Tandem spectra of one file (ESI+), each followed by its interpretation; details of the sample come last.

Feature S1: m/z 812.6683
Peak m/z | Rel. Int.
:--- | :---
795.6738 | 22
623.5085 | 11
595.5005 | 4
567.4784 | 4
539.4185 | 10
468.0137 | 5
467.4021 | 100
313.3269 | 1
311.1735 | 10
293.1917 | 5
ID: Ion formula probably C51H90NO6+. Some main peaks are unassigned, so the spectrum may be mixed. RT = 66.6 min

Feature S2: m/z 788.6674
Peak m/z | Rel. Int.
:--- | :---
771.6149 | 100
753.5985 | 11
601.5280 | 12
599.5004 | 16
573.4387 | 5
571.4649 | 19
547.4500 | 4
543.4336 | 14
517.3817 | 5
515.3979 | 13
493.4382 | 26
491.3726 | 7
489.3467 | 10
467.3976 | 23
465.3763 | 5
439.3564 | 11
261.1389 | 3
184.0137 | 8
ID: Ion formula probably C49H90NO6+. RT = 66.6 min

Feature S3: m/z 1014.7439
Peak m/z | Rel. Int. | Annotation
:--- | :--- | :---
997.6931 | 28 | 
979.8051 | 2 | 
697.4928 | 2 | 
696.3541 | 1 | 
695.5015 | 61 | 
671.4677 | 3 | 
670.4500 | 2 | 
669.4833 | 100 | C45H65O4+
387.3201 | 1 | 
385.2227 | 14 | C23H31NO4+•
359.2693 | 2 | 
311.1525 | 3 | 
293.1175 | 3 | 
269.2147 | 1 | 
267.1705 | 2 | 
ID: Ion formula probably C67H100NO6+. Likely class: Glycerolipids. A better scan would help confirm this. RT = 66.7 min

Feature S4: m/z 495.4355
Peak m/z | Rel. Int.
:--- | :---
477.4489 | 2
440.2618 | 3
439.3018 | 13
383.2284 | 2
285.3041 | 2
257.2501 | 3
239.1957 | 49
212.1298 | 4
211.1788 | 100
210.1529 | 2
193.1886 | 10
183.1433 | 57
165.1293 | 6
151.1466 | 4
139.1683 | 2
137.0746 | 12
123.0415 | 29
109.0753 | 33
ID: Ion formula C31H59O4+; adduct and structure open. A better scan would help confirm this. Some main peaks are unassigned, so the spectrum may be mixed. RT = 66.7 min

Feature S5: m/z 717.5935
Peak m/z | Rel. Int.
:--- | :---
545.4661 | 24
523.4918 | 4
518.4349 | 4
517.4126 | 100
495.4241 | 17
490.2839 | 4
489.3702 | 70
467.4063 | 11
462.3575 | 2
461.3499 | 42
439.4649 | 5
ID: Ion formula C43H82NaO6+; adduct and structure open. A better scan would help confirm this. Some main peaks are unassigned, so the spectrum may be mixed. RT = 66.8 min

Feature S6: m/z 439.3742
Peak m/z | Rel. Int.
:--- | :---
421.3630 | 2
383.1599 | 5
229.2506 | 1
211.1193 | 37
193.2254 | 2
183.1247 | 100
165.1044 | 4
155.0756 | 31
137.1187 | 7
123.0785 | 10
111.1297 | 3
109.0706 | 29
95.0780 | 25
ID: Ion formula probably C27H51O4+. A better scan would help confirm this. Some main peaks are unassigned, so the spectrum may be mixed. RT = 66.8 min

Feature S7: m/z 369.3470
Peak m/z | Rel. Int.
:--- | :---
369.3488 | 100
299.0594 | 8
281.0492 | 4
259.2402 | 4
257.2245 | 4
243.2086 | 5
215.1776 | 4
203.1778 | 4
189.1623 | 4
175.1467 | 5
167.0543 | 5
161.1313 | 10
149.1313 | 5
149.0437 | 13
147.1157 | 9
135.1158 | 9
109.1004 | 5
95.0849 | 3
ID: Low-mass fragments fit 161.1313 C12H17+, 149.1313 C11H17+, 149.0437 C5H9O5+, 147.1157 C11H15+, 135.1158 C10H15+, 109.1004 C8H13+, 95.0849 C7H11+. RT = 66.8 min

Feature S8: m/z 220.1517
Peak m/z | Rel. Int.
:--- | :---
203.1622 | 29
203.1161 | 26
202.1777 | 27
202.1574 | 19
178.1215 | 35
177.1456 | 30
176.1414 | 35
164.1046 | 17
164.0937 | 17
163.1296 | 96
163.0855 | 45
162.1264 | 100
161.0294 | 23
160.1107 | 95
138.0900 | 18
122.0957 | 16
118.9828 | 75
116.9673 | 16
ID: Mass differences fit HNCO to 177.1456. RT = 66.8 min

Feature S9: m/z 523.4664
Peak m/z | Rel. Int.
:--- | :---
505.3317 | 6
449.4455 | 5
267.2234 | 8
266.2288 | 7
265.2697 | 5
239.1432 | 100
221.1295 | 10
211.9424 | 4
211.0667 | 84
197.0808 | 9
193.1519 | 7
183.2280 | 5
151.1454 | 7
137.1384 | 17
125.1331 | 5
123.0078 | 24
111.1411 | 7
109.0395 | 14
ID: Ion formula C33H63O4+; adduct and structure open. A better scan would help confirm this. RT = 66.9 min

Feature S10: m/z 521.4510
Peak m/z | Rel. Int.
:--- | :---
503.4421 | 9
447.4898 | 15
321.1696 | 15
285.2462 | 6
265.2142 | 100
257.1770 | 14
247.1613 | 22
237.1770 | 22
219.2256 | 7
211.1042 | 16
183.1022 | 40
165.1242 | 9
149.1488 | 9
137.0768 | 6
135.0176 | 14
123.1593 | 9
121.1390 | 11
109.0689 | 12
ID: Ion formula probably C33H61O4+. RT = 66.9 min

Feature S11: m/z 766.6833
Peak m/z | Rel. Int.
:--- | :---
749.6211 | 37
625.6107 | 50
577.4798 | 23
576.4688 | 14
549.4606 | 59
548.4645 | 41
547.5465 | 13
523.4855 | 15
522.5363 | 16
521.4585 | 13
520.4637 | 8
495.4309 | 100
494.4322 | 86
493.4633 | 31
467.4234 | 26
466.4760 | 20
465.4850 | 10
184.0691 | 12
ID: Ion formula probably C47H92NO6+. RT = 66.9 min

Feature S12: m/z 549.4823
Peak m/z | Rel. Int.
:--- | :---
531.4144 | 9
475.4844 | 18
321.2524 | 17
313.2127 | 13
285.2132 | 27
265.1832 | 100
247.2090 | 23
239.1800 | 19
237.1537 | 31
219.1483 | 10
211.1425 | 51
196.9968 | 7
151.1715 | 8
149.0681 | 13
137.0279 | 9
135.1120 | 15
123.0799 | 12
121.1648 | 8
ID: Ion formula C35H65O4+; adduct and structure open. A better scan would help confirm this. Some main peaks are unassigned, so the spectrum may be mixed. RT = 67.0 min

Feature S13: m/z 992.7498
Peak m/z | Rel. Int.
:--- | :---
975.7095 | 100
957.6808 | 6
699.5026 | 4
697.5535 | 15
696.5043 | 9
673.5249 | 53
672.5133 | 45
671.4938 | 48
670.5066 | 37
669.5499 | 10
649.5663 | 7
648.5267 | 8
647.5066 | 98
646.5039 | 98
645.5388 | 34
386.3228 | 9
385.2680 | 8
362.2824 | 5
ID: Ion formula probably C65H100NO6+. Likely class: Glycerolipids. The selected precursor is its M+2 isotope peak. RT = 67.0 min

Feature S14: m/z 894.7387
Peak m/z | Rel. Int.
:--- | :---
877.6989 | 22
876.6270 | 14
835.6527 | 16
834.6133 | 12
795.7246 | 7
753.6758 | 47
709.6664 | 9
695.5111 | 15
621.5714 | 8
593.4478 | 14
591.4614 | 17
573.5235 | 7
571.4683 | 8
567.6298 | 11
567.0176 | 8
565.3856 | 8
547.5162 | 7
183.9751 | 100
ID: Ion formula probably C57H98NO6+. The selected precursor is its M+2 isotope peak. RT = 67.0 min

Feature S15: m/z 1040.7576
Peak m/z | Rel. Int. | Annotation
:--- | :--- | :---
695.4987 | 54 | C47H67O4+
201.1626 | 22 | C15H21+
171.1156 | 25 | C13H15+
159.1159 | 38 | C12H15+
157.1002 | 29 | C12H13+
145.1002 | 48 | C11H13+
143.0845 | 31 | C11H11+
133.1004 | 44 | C10H13+
131.0848 | 74 | C10H11+
129.0691 | 33 | C10H9+
121.1005 | 34 | C9H13+
119.0849 | 65 | C9H11+
117.0692 | 61 | C9H9+
107.0850 | 34 | C8H11+
105.0693 | 61 | C8H9+
95.0851 | 34 | C7H11+
93.0694 | 62 | C7H9+
91.0538 | 100 | C7H7+
ID: Ion formula probably C69H102NO6+. RT = 67.1 min

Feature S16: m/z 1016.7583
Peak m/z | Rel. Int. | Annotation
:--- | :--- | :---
1000.4493 | 2 | 
999.7695 | 48 | 
981.6915 | 3 | 
699.6101 | 4 | 
698.9765 | 2 | 
697.5496 | 100 | C48H73O3+
695.5588 | 1 | 
673.6211 | 4 | C48H81O+
671.5393 | 83 | C49H69N+•
670.6237 | 1 | 
669.5162 | 21 | 
387.2770 | 13 | 
385.2645 | 4 | 
369.3312 | 2 | 
359.3260 | 2 | 
311.1856 | 3 | 
293.2712 | 2 | 
267.1991 | 3 | 
ID: Ion formula C67H102NO6+; adduct and structure open. A better scan would help confirm this. RT = 67.1 min

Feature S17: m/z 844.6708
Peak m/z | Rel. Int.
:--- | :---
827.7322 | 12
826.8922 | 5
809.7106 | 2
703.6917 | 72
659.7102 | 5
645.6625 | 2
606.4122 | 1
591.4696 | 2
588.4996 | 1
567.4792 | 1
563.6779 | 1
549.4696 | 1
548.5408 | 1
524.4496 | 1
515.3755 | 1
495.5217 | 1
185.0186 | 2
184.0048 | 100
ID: Ion formula probably C48H95NO8P+. A better scan would help confirm this. Some main peaks are unassigned, so the spectrum may be mixed. RT = 67.1 min

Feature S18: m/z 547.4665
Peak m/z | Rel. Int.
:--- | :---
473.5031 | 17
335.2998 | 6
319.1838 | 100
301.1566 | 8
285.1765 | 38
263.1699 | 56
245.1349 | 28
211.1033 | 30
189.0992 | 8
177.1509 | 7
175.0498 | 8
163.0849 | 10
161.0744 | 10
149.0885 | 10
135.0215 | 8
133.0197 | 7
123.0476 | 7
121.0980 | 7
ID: Ion formula C35H63O4+; adduct and structure open. A better scan would help confirm this. Some main peaks are unassigned, so the spectrum may be mixed. RT = 67.1 min

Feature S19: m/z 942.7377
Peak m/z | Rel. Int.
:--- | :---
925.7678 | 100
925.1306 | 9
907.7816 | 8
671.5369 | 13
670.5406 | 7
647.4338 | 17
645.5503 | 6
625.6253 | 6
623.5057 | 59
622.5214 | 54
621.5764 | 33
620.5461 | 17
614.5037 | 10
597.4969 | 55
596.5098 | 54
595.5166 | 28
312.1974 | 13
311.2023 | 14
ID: Ion formula probably C61H98NO6+. The selected precursor is its M+2 isotope peak. RT = 67.1 min

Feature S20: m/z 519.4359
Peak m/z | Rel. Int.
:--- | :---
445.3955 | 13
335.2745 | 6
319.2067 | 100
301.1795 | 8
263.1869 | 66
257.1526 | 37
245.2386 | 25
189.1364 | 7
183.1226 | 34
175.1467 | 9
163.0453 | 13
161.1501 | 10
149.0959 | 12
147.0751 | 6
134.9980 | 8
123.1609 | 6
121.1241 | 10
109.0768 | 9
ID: Ion formula C33H59O4+; adduct and structure open. A better scan would help confirm this. Some main peaks are unassigned, so the spectrum may be mixed. RT = 67.1 min

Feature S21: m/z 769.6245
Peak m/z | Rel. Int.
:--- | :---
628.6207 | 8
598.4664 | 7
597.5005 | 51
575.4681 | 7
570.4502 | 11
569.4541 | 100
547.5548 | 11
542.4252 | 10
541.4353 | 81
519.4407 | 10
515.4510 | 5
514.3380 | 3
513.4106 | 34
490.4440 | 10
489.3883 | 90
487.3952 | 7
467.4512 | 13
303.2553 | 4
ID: Ion formula C47H86NaO6+; adduct and structure open. A better scan would help confirm this. RT = 67.2 min

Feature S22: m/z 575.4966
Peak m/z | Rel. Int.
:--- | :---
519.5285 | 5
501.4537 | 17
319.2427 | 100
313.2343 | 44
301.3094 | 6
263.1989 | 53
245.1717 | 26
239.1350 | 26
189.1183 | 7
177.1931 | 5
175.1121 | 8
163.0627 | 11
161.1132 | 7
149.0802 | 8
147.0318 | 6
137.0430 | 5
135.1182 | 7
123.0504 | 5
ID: Ion formula C37H67O4+; adduct and structure open. A better scan would help confirm this. RT = 67.2 min

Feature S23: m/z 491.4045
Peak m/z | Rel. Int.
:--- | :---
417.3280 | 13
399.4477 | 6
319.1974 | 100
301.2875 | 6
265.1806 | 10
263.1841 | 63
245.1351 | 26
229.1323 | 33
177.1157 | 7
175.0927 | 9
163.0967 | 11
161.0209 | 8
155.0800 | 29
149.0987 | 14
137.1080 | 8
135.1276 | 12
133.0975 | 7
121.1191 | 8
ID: Ion formula C31H55O4+; adduct and structure open. A better scan would help confirm this. Some main peaks are unassigned, so the spectrum may be mixed. RT = 67.2 min

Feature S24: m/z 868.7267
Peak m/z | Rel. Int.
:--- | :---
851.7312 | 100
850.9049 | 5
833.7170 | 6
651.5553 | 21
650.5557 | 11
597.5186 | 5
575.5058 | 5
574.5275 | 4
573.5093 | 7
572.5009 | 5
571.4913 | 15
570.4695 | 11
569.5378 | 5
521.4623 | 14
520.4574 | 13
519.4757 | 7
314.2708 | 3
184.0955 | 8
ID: Ion formula probably C55H96NO6+. The selected precursor is its M+2 isotope peak. RT = 67.2 min

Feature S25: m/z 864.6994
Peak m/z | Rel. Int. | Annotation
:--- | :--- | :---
847.6598 | 97 | 
829.6527 | 12 | 
805.6649 | 9 | C53H89O5+ (loss of C2H5NO)
623.4943 | 53 | 
599.4864 | 52 | C38H65NO4+•
597.4730 | 75 | C38H63NO4+•
595.5277 | 11 | C37H71O5+
591.4252 | 33 | C38H57NO4+•
575.4520 | 11 | C35H61NO5+•
549.5390 | 6 | 
545.4390 | 87 | C34H59NO4+•
543.4099 | 33 | 
519.4685 | 100 | 
517.4010 | 7 | C36H53O2+
313.2155 | 35 | C21H29O2+
311.1985 | 9 | C21H27O2+
285.2027 | 7 | 
267.2046 | 6 | 
ID: Ion formula probably C55H94NO6+. Likely class: Glycerolipids. RT = 67.3 min

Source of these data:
Sample origin: Mus musculus
Study design: Lipidomics of mouse lungs during normal postnatal development, comparing post-natal day 7, day 14 and adult animals. Lipid fractions from a modified Folch extraction were analysed by LC-MS/MS.
Run details: strain: C57BL/6J; material: lung; method: LC-MS/MS lipidomics, HSS T3 column, Velos Orbitrap, positive mode
Dataset: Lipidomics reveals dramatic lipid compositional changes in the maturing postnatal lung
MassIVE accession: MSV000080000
